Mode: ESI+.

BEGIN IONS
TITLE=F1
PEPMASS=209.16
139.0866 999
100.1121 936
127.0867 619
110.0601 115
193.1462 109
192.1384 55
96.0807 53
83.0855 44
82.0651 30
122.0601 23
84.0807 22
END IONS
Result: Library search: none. Formula: undetermined. Observed at 3360 s.

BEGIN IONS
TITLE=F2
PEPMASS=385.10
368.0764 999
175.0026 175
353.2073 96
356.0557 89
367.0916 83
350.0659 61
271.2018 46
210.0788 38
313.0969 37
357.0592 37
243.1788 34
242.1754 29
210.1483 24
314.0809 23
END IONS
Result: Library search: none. Formula: undetermined. Observed at 3367 s.

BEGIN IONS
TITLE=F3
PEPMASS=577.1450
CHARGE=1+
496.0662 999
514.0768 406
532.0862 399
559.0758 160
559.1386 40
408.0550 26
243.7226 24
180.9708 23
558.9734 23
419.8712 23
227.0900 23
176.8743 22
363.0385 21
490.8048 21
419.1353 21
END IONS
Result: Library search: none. Formula: undetermined. Observed at 3375 s.

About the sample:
Source given for the study: environmental samples
Instrument: LTQ Orbitrap Velos Pro
Sample metadata: treatment: DBNPA biocide; time: day 0; microcosm type: biotic; setting: East Elk stream; material: stream water; health: hydraulic fracturing unimpacted
Data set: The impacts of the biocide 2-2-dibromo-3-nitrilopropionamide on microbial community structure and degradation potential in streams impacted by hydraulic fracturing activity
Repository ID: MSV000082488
